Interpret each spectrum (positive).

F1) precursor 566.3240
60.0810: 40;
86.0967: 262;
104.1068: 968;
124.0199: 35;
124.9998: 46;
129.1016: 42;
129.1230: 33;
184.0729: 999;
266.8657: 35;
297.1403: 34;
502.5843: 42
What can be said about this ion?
Tentatively the lipid LPC 22:7 (C30H48NO7P, [M+H]+). This scan alone may not settle the call. Observed at 5.2 min.
Fragment ions: 86.0967 C5H12N+; 104.1068 C5H14NO+; 124.9998 C2H6O4P+; 184.0729 C5H15NO4P+

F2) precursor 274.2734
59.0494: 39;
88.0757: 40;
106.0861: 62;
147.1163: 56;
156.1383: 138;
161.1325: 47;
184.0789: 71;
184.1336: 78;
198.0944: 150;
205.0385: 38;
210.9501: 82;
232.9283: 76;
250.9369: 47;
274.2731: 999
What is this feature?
Best ion formula, uncertain: C16H36NO2+. This scan alone may not settle the call. Observed at 4.8 min.

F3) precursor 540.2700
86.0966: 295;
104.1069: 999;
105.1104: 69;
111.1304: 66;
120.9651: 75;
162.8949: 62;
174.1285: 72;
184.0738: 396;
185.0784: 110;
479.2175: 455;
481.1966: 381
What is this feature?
Precursor loses C3H9N to 481.1966. Fragments with one fitting formula: 104.1069 C5H14NO+, 86.0966 C5H12N+. Commonly read as 104.1069 (choline), though other structures fit. No formula scored well. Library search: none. Observed at 5.0 min.

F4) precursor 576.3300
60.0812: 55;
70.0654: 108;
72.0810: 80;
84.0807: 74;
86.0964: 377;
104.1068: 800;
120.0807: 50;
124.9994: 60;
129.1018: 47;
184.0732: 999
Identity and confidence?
Ion C28H51NO9P+, likely [M+H]+ of C28H50NO9P; structure open. Observed at 4.7 min.
Fragment ions: 60.0812 C3H10N+; 70.0654 C4H8N+; 72.0810 C4H10N+; 84.0807 C5H10N+; 86.0964 C5H12N+; 104.1068 C5H14NO+; 120.0807 C8H10N+; 124.9994 C2H6O4P+; 184.0732 C5H15NO4P+

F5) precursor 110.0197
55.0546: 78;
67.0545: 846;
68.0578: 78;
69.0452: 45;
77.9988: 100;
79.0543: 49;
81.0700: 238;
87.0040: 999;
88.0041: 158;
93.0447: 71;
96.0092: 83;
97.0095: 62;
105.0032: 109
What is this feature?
Probably not a sample metabolite as such: magnesium adduct ion, MgC2H4N3O+. This scan alone may not settle the call. Observed at 5.1 min.

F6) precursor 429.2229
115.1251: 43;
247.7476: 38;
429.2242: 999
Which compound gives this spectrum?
Best ion formula, uncertain: C23H34NaO6+. This scan alone may not settle the call. Observed at 4.9 min.

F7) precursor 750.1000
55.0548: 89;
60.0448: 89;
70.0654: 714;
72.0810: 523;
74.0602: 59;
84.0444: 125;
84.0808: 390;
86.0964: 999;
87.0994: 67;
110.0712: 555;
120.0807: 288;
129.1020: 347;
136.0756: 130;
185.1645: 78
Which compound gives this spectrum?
Fragments with one fitting formula: 136.0756 C8H10NO+, 129.1020 C6H13N2O+, 120.0807 C8H10N+, 110.0712 C5H8N3+, 86.0964 C5H12N+, 84.0808 C5H10N+, 84.0444 C4H6NO+, 74.0602 C3H8NO+, 72.0810 C4H10N+, 70.0654 C4H8N+, 60.0448 C2H6NO+, 55.0548 C4H7+. Commonly read as 120.0807 (phenylalanine immonium), 110.0712 (histidine immonium), 84.0808 (lysine or pipecolate immonium), though other structures fit. No formula scored well. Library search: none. Observed at 4.7 min.

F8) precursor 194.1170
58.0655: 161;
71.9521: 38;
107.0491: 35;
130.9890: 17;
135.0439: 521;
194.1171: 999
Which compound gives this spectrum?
[M]+ of C11H16NO2; best candidate, uncertain: (4-carboxyphenyl)methyl-trimethylazanium, C[N+](C)(C)Cc1ccc(C(=O)O)cc1. Observed at 4.6 min.
Candidates for C11H16NO2 [M]+, with the chance of each: (4-carboxyphenyl)methyl-trimethylazanium, C[N+](C)(C)Cc1ccc(C(=O)O)cc1 0.57; (3-carboxyphenyl)methyl-trimethylazanium, C[N+](C)(C)Cc1cccc(C(=O)O)c1 0.06; not listed 0.37
Fragment ions: 58.0655 C3H8N+; 107.0491 C7H7O+ (loss of C4H9NO); 135.0439 C8H7O2+ (loss of C3H9N); 194.1171 C11H16NO2+ (precursor)

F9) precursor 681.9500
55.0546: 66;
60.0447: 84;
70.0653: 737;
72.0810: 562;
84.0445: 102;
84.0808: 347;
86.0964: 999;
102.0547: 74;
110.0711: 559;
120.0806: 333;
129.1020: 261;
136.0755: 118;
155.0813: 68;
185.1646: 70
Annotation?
Fragments with one fitting formula: 155.0813 C7H11N2O2+, 136.0755 C8H10NO+, 129.1020 C6H13N2O+, 120.0806 C8H10N+, 110.0711 C5H8N3+, 102.0547 C4H8NO2+, 86.0964 C5H12N+, 84.0808 C5H10N+, 84.0445 C4H6NO+, 72.0810 C4H10N+, 70.0653 C4H8N+, 60.0447 C2H6NO+, 55.0546 C4H7+. Commonly read as 120.0806 (phenylalanine immonium), 110.0711 (histidine immonium), 84.0808 (lysine or pipecolate immonium), though other structures fit. No formula scored well. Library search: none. Observed at 4.7 min.

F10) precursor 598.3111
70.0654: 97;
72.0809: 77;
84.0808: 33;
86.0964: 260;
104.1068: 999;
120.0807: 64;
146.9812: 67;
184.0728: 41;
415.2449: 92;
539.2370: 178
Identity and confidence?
Best ion formula, uncertain: C28H50NNaO9P+. Observed at 4.7 min.
Fragment ions: 70.0654 C4H8N+; 72.0809 C4H10N+; 86.0964 C5H12N+; 104.1068 C5H14NO+; 120.0807 C8H10N+; 146.9812 C2H5NaO4P+; 539.2370 C25H41NaO9P+ (loss of C3H9N)

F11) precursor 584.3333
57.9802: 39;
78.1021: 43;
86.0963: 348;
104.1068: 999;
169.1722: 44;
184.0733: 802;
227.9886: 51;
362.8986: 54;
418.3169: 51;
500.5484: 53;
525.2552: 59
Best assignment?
Tentatively the lipid LPC 22:6;O (C30H50NO8P, [M+H]+). This scan alone may not settle the call. Observed at 5.2 min.
Fragment ions: 86.0963 C5H12N+; 104.1068 C5H14NO+; 184.0733 C5H15NO4P+

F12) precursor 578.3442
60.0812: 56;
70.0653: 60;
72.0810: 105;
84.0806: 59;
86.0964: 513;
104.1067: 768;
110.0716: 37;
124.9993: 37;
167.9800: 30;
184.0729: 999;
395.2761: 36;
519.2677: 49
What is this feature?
Likely the lipid PC 20:2;O (C28H52NO9P, [M+H]+). Observed at 4.8 min.
Fragment ions: 60.0812 C3H10N+; 70.0653 C4H8N+; 72.0810 C4H10N+; 84.0806 C5H10N+; 86.0964 C5H12N+; 104.1067 C5H14NO+; 184.0729 C5H15NO4P+

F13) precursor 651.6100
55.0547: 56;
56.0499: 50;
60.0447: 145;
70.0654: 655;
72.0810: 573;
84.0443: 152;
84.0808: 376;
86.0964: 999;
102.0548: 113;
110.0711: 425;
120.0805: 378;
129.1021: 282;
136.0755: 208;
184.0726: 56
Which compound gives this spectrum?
Fragments with one fitting formula: 136.0755 C8H10NO+, 129.1021 C6H13N2O+, 120.0805 C8H10N+, 110.0711 C5H8N3+, 102.0548 C4H8NO2+, 86.0964 C5H12N+, 84.0808 C5H10N+, 84.0443 C4H6NO+, 72.0810 C4H10N+, 70.0654 C4H8N+, 60.0447 C2H6NO+, 56.0499 C3H6N+, 55.0547 C4H7+. Commonly read as 136.0755 (tyrosine immonium), 120.0805 (phenylalanine immonium), 110.0711 (histidine immonium), though other structures fit. No formula scored well. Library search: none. Observed at 4.9 min.

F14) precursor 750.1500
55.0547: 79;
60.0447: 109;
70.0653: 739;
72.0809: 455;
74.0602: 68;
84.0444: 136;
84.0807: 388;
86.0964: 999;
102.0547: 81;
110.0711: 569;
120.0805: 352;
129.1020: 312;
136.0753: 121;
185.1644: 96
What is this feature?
Fragments with one fitting formula: 136.0753 C8H10NO+, 129.1020 C6H13N2O+, 120.0805 C8H10N+, 110.0711 C5H8N3+, 102.0547 C4H8NO2+, 86.0964 C5H12N+, 84.0807 C5H10N+, 84.0444 C4H6NO+, 74.0602 C3H8NO+, 72.0809 C4H10N+, 70.0653 C4H8N+, 60.0447 C2H6NO+, 55.0547 C4H7+. Commonly read as 120.0805 (phenylalanine immonium), 110.0711 (histidine immonium), 84.0807 (lysine or pipecolate immonium), though other structures fit. No formula scored well. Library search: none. Observed at 4.7 min.

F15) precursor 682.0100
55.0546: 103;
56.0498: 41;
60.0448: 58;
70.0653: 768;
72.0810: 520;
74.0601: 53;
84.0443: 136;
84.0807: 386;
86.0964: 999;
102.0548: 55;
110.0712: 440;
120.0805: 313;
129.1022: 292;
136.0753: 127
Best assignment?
Fragments with one fitting formula: 136.0753 C8H10NO+, 129.1022 C6H13N2O+, 120.0805 C8H10N+, 110.0712 C5H8N3+, 102.0548 C4H8NO2+, 86.0964 C5H12N+, 84.0807 C5H10N+, 84.0443 C4H6NO+, 74.0601 C3H8NO+, 72.0810 C4H10N+, 70.0653 C4H8N+, 60.0448 C2H6NO+, 55.0546 C4H7+. Commonly read as 120.0805 (phenylalanine immonium), 110.0712 (histidine immonium), 86.0964 (leucine or isoleucine immonium), though other structures fit. No formula scored well. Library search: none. Observed at 5.0 min.

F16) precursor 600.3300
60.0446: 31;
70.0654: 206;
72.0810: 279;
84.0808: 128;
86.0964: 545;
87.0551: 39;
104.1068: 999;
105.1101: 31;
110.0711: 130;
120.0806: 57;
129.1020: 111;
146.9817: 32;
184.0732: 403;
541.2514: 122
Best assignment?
Tentatively the lipid PC 22:5;O (C30H50NO9P, [M+H]+). This scan alone may not settle the call. Observed at 4.9 min.
Fragment ions: 70.0654 C4H8N+; 72.0810 C4H10N+; 84.0808 C5H10N+; 86.0964 C5H12N+; 104.1068 C5H14NO+; 120.0806 C8H10N+; 184.0732 C5H15NO4P+

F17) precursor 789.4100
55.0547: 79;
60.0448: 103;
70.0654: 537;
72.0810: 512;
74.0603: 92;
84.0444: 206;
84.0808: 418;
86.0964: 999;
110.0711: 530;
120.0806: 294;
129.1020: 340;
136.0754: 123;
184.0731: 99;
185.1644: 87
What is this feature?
Fragments with one fitting formula: 136.0754 C8H10NO+, 129.1020 C6H13N2O+, 120.0806 C8H10N+, 110.0711 C5H8N3+, 86.0964 C5H12N+, 84.0808 C5H10N+, 84.0444 C4H6NO+, 74.0603 C3H8NO+, 72.0810 C4H10N+, 70.0654 C4H8N+, 60.0448 C2H6NO+, 55.0547 C4H7+. Commonly read as 120.0806 (phenylalanine immonium), 110.0711 (histidine immonium), 84.0808 (lysine or pipecolate immonium), though other structures fit. No formula scored well. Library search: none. Observed at 5.1 min.

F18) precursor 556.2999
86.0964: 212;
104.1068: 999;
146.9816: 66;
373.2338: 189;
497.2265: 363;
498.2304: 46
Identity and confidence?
Ion C26H48NNaO8P+, likely [M+Na]+ of C26H48NO8P; structure open. Observed at 5.1 min.
Candidates for C26H48NO8P [M+Na]+, with the chance of each: CCCCCc1oc(CCCCCCC(=O)OCC(O)COP(=O)([O-])OCC[N+](C)(C)C)c(C)c1C (in silico) 0.12; CCCCCc1oc(CCCCCCC(=O)OC(CO)COP(=O)([O-])OCC[N+](C)(C)C)c(C)c1C (in silico) 0.05; not listed 0.83
Fragment ions: 86.0964 C5H12N+; 104.1068 C5H14NO+; 146.9816 C2H5NaO4P+; 497.2265 C23H39NaO8P+ (loss of C3H9N)

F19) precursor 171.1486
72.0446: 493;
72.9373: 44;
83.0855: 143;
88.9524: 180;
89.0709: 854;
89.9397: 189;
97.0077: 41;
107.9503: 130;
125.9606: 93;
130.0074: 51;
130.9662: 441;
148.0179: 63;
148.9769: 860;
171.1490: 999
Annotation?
Best ion formula, uncertain: C9H19N2O+. Observed at 5.0 min.

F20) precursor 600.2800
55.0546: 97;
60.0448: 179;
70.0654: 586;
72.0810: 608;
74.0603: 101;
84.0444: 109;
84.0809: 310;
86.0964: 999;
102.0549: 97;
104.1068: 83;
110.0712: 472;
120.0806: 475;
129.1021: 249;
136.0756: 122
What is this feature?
Fragments with one fitting formula: 136.0756 C8H10NO+, 129.1021 C6H13N2O+, 120.0806 C8H10N+, 110.0712 C5H8N3+, 104.1068 C5H14NO+, 102.0549 C4H8NO2+, 86.0964 C5H12N+, 84.0809 C5H10N+, 84.0444 C4H6NO+, 74.0603 C3H8NO+, 72.0810 C4H10N+, 70.0654 C4H8N+, 60.0448 C2H6NO+, 55.0546 C4H7+. Commonly read as 120.0806 (phenylalanine immonium), 110.0712 (histidine immonium), 84.0809 (lysine or pipecolate immonium), though other structures fit. No formula scored well. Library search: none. Observed at 4.6 min.

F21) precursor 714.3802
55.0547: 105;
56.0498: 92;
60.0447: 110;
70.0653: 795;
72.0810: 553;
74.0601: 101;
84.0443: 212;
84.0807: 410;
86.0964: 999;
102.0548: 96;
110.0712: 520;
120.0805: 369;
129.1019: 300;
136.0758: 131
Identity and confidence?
Fragments with one fitting formula: 136.0758 C8H10NO+, 129.1019 C6H13N2O+, 120.0805 C8H10N+, 110.0712 C5H8N3+, 102.0548 C4H8NO2+, 86.0964 C5H12N+, 84.0807 C5H10N+, 84.0443 C4H6NO+, 74.0601 C3H8NO+, 72.0810 C4H10N+, 70.0653 C4H8N+, 60.0447 C2H6NO+, 56.0498 C3H6N+, 55.0547 C4H7+. Commonly read as 120.0805 (phenylalanine immonium), 110.0712 (histidine immonium), 86.0964 (leucine or isoleucine immonium), though other structures fit. No formula scored well. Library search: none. Observed at 4.8 min.

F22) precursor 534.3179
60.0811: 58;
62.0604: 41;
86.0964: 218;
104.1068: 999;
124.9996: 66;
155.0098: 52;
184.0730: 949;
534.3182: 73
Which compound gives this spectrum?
Likely the lipid PC 18:2 (C26H48NO8P, [M+H]+). Observed at 5.1 min.
Fragment ions: 60.0811 C3H10N+; 62.0604 C2H8NO+; 86.0964 C5H12N+; 104.1068 C5H14NO+; 124.9996 C2H6O4P+; 155.0098 C3H8O5P+; 184.0730 C5H15NO4P+; 534.3182 C26H49NO8P+ (precursor)

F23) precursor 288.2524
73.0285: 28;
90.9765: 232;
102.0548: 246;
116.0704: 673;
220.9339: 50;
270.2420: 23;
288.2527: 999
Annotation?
[M+H]+ of C16H33NO3; probably 2-(dodecylamino)-3-hydroxybutanoic acid, CCCCCCCCCCCCNC(C(=O)O)C(C)O or a near isomer. Observed at 5.2 min.
Candidates for C16H33NO3 [M+H]+, with the chance of each: 2-(dodecylamino)-3-hydroxybutanoic acid, CCCCCCCCCCCCNC(C(=O)O)C(C)O 0.35; 3-[2-hydroxydodecyl(methyl)amino]propanoic acid, CCCCCCCCCCC(O)CN(C)CCC(=O)O 0.06; not listed 0.59
Fragment ions: 73.0285 C3H5O2+; 102.0548 C4H8NO2+; 116.0704 C5H10NO2+; 288.2527 C16H34NO3+ (precursor)

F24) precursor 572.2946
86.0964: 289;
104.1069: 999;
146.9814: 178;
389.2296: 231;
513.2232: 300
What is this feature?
Best ion formula, uncertain: C26H48NNaO9P+. Observed at 4.7 min.
Fragment ions: 86.0964 C5H12N+; 104.1069 C5H14NO+; 146.9814 C2H5NaO4P+; 513.2232 C23H39NaO9P+ (loss of C3H9N)

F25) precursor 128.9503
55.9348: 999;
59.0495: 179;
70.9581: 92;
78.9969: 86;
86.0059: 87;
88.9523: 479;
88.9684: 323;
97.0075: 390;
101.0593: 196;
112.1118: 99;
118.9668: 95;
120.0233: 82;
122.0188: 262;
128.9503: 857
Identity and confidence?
Likely inorganic or metal-containing ion. Observed at 5.2 min.

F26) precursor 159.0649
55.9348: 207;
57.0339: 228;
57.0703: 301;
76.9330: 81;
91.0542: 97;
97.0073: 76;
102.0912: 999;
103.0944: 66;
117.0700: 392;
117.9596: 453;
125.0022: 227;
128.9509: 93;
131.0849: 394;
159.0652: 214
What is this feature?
Best ion formula, uncertain: C7H11O4+. This scan alone may not settle the call. Observed at 4.7 min.

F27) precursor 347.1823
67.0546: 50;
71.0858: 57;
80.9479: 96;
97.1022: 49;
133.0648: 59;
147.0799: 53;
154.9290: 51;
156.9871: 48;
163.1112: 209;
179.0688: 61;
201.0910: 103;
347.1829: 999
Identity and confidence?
Best ion formula, uncertain: C18H28NaO5+. This scan alone may not settle the call. Observed at 4.8 min.
Fragment ions: 67.0546 C5H7+; 71.0858 C5H11+; 133.0648 C9H9O+; 147.0799 C10H11O+; 163.1112 C11H15O+; 347.1829 C18H28NaO5+ (precursor)

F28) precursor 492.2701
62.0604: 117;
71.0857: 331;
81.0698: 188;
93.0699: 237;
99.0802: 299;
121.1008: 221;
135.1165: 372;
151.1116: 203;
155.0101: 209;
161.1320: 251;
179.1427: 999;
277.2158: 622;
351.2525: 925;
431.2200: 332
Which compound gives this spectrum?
Tentatively the lipid LPE 18:3;O (C23H42NO8P, [M+H]+). Observed at 5.0 min.
Fragment ions: 62.0604 C2H8NO+; 71.0857 C5H11+; 81.0698 C6H9+; 93.0699 C7H9+; 99.0802 C6H11O+; 121.1008 C9H13+; 135.1165 C10H15+; 151.1116 C10H15O+; 155.0101 C3H8O5P+; 161.1320 C12H17+; 179.1427 C12H19O+; 277.2158 C18H29O2+; 351.2525 C21H35O4+; 431.2200 C21H36O7P+ (loss of C2H7NO)

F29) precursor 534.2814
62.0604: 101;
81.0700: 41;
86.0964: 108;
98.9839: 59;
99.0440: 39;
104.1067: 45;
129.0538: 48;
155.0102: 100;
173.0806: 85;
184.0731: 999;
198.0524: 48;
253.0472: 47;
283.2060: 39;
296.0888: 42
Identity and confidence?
Best ion formula, uncertain: C25H45NO9P+. This ion alone may not settle the call. Observed at 5.0 min.
Fragment ions: 62.0604 C2H8NO+; 81.0700 C6H9+; 86.0964 C5H12N+; 98.9839 H4O4P+; 104.1067 C5H14NO+; 129.0538 C6H9O3+; 155.0102 C3H8O5P+; 173.0806 C8H13O4+; 184.0731 C5H15NO4P+; 198.0524 C5H13NO5P+; 253.0472 C8H14O7P+; 296.0888 C10H19NO7P+

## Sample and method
Organism or sample type: Mus musculus
Mass spectrometer: Q Exactive
Preparation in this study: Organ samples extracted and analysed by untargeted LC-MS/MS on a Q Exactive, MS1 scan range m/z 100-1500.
Sex: female
Material: thymus
Study: ABX 3D Mouse Plates 22-28
Tags: 3DMouse
